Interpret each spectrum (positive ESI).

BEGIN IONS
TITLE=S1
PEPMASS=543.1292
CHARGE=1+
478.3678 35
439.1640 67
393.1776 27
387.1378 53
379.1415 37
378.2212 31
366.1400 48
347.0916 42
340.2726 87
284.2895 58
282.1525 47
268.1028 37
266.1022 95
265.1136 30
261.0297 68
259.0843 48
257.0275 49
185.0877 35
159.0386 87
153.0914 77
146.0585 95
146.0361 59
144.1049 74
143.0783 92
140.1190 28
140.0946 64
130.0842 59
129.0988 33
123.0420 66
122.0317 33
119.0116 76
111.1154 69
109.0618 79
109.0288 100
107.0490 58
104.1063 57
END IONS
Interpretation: By mass alone: 111.1154 C8H15+, 104.1063 C5H14NO+. Often a marker: 104.1063 (choline); isomers are possible. No confident formula. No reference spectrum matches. Retention time: 494 s. Collision energy 41.

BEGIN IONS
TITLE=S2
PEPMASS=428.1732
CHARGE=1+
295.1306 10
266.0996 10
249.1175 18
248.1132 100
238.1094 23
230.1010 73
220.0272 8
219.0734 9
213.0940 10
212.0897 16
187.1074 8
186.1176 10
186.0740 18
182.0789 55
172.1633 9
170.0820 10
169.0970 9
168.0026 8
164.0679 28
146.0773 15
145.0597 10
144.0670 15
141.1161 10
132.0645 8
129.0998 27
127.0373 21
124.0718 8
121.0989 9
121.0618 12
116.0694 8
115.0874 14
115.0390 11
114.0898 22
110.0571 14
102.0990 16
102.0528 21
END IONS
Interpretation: Likely formula C16H29NO12 ([M+H]+, ion C16H30NO12+). Retention time: 505 s. Collision energy 32.

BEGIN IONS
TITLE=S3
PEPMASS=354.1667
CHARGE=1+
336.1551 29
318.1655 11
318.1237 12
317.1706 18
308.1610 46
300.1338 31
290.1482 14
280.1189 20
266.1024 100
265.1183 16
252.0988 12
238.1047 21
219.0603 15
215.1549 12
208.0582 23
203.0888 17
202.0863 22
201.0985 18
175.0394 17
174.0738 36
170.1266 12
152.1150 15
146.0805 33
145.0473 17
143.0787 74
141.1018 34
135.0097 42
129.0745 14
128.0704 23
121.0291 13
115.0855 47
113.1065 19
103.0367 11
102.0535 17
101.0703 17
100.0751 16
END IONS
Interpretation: Mass differences fit H2O to 336.1551, CH2O2 to 308.1610, 3 H2O to 300.1338. By mass alone: 170.1266 C8H16N3O+, 115.0855 C5H11N2O+, 113.1065 C6H13N2+, 102.0535 C4H8NO2+, 101.0703 C4H9N2O+, 100.0751 C5H10NO+. No confident formula. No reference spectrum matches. Retention time: 498 s. Collision energy 26.

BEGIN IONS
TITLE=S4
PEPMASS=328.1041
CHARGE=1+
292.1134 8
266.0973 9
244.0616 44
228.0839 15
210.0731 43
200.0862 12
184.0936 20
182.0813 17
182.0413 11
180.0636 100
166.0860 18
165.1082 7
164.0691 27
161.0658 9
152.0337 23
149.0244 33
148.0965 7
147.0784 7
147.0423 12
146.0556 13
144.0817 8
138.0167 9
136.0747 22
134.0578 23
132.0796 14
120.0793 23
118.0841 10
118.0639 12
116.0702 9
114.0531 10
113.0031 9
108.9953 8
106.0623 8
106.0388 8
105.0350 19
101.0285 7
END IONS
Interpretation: By mass alone: 138.0167 C6H4NO3+, 136.0747 C8H10NO+, 132.0796 C9H10N+, 120.0793 C8H10N+, 118.0639 C8H8N+. Often a marker: 136.0747 (tyrosine immonium), 120.0793 (phenylalanine immonium); isomers are possible. No confident formula. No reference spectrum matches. Retention time: 502 s. Collision energy 24.

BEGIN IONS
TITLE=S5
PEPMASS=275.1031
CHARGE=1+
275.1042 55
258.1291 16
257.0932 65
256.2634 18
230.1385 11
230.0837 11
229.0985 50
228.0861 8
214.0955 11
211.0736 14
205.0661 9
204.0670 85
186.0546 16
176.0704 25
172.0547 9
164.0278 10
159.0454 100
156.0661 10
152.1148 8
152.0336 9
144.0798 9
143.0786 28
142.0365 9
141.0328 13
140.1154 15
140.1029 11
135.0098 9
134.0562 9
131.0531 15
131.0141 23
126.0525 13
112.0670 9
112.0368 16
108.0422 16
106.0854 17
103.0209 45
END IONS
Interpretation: By mass alone: 106.0854 C4H12NO2+. No confident formula. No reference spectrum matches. Retention time: 491 s. Collision energy 20.

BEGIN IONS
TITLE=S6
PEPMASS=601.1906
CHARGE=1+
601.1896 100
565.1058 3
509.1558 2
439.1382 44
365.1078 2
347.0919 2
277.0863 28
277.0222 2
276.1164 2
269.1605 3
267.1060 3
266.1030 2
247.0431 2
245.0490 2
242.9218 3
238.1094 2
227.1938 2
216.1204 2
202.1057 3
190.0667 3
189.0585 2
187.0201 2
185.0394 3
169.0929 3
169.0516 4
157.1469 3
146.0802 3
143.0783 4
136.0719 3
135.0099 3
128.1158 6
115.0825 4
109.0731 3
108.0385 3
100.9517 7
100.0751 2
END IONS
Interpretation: Ion formula probably C21H38NaO18+. A better scan would help confirm this. Retention time: 501 s. Collision energy 46.
Peak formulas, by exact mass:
- 185.0394 C6H10NaO5+
- 187.0201 C5H8NaO6+
- 247.0431 C9H11O8+
- 277.0863 C9H18NaO8+
- 347.0919 C12H20NaO10+
- 439.1382 C15H28NaO13+
- 601.1896 C21H38NaO18+ (precursor)

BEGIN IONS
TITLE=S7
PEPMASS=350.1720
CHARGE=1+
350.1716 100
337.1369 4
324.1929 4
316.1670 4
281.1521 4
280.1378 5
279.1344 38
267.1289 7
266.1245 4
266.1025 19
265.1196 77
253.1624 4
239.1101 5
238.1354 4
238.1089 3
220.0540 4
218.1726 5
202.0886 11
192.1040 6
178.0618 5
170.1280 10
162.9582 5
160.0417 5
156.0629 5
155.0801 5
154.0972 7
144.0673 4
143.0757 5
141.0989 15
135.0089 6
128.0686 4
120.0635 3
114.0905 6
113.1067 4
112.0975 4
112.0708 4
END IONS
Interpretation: By mass alone: 155.0801 C7H11N2O2+, 114.0905 C6H12NO+. Tentative formulas, best first: C14H28N3O5S+ (score 0.10, explains 51%). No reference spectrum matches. Retention time: 501 s. Collision energy 26.

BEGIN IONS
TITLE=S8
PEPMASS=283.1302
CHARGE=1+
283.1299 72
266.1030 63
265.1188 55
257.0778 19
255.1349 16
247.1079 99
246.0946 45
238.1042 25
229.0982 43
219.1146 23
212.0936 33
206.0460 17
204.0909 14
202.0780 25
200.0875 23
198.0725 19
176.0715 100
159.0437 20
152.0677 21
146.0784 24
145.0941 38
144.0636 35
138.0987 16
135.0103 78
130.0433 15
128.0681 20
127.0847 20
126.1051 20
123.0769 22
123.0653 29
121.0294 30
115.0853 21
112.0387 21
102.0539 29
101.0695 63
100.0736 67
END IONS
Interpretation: Likely formula C10H22N2O5S ([M+H]+, ion C10H23N2O5S+). Retention time: 506 s. Collision energy 20.
Peak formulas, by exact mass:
- 101.0695 C4H9N2O+
- 102.0539 C4H8NO2+
- 112.0387 C5H6NO2+
- 115.0853 C5H11N2O+
- 127.0847 C6H11N2O+
- 135.0103 C4H7O3S+
- 144.0636 C6H10NO3+
- 176.0715 C7H14NO2S+
- 206.0460 C7H12NO4S+
- 212.0936 C7H18NO4S+
- 219.1146 C9H19N2O2S+
- 229.0982 C10H17N2O2S+
- 247.1079 C10H19N2O3S+
- 255.1349 C9H23N2O4S+
- 265.1188 C10H21N2O4S+
- 266.1030 C10H20NO5S+
- 283.1299 C10H23N2O5S+ (precursor)

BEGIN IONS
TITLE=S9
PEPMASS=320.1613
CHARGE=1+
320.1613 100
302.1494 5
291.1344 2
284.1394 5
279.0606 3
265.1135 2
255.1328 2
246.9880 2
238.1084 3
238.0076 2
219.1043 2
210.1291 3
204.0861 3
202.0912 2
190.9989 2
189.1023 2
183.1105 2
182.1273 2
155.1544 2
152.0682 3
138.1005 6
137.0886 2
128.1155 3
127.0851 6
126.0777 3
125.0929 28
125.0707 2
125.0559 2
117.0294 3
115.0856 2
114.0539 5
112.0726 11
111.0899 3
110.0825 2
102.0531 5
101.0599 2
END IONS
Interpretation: Mass differences fit H2O to 302.1494, 2 H2O to 284.1394. By mass alone: 127.0851 C6H11N2O+, 115.0856 C5H11N2O+, 114.0539 C5H8NO2+. No confident formula. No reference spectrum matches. Retention time: 502 s. Collision energy 23.

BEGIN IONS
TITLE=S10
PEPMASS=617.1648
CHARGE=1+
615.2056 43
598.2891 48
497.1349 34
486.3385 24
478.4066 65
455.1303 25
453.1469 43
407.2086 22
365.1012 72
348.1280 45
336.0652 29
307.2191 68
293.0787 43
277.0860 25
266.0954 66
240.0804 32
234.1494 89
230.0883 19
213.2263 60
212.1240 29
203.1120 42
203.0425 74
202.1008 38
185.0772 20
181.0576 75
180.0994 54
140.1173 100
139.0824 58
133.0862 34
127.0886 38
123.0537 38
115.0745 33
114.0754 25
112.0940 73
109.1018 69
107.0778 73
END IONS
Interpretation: By mass alone: 140.1173 C7H14N3+, 123.0537 C6H7N2O+, 115.0745 C6H11O2+. No confident formula. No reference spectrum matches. Retention time: 498 s. Collision energy 47.

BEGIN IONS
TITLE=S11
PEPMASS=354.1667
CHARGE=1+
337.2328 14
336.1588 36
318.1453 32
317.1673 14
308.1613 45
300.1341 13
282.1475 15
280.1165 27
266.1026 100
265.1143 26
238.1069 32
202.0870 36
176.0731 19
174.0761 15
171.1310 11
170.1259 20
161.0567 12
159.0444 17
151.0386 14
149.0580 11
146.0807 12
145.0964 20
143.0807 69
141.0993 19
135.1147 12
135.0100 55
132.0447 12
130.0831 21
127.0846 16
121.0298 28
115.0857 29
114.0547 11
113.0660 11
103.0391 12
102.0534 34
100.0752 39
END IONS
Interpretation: Mass differences fit 2 H2O to 318.1453, CH2O2 to 308.1613, 3 H2O to 300.1341. By mass alone: 174.0761 C8H8N5+, 115.0857 C5H11N2O+. No confident formula. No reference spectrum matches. Retention time: 509 s. Collision energy 26.

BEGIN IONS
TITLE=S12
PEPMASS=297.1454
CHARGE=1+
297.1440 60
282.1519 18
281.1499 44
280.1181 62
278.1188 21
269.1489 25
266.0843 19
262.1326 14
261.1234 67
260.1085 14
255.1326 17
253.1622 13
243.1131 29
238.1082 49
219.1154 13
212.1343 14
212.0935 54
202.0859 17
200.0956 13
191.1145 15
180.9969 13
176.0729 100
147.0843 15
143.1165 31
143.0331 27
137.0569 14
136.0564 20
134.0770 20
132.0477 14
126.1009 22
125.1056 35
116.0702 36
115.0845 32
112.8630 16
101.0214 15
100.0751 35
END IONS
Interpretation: Mass differences fit NH3 to 280.1181, CO to 269.1489, 2 H2O to 261.1234, 3 H2O to 243.1131. By mass alone: 143.1165 C7H15N2O+, 126.1009 C6H12N3+, 125.1056 C7H13N2+, 100.0751 C5H10NO+. No confident formula. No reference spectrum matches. Retention time: 509 s. Collision energy 21.

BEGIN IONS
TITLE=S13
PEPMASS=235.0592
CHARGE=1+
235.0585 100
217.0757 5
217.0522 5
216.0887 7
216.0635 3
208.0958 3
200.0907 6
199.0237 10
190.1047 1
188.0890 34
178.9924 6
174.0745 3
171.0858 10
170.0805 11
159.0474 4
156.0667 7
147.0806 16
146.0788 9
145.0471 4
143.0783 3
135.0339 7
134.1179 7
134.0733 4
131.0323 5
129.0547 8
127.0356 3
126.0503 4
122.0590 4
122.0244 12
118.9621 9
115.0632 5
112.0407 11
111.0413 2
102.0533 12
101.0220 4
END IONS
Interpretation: By mass alone: 174.0745 C7H12NO4+, 171.0858 C6H11N4O2+, 101.0220 C4H5O3+. No confident formula. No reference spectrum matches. Retention time: 505 s. Collision energy 16.

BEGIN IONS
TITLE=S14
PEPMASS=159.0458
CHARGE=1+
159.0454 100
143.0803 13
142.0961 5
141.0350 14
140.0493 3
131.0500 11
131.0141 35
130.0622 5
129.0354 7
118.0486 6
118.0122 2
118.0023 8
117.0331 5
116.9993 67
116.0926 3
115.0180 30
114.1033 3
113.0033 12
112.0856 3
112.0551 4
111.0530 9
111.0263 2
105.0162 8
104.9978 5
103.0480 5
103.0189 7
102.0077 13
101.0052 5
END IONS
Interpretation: Mass differences fit H2O to 141.0350, C2H4 to 131.0141, C3H6 to 116.9993, C2H6O to 113.0033. No confident formula. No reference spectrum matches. Retention time: 503 s. Collision energy 10.

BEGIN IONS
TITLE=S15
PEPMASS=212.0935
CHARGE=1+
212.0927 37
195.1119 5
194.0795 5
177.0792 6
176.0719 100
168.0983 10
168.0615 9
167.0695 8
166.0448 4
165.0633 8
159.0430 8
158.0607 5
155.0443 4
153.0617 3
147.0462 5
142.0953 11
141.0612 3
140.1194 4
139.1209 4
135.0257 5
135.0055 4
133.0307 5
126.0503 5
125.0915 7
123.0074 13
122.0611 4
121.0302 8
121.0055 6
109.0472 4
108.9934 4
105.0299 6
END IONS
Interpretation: Mass differences fit 2 H2O to 176.0719. Tentative formulas, best first: C7H18NO4S+ (score 0.31, explains 29%). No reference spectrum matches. Retention time: 494 s. Collision energy 14.5.

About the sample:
Sample origin: Homo sapiens
Mass spectrometer: Agilent 6550 QTOF
Sample: method: HILIC positive mode; material: follicular fluid; clinical group: unexplained infertility; fertility status: UI; sample source: Follicular fluid
Study: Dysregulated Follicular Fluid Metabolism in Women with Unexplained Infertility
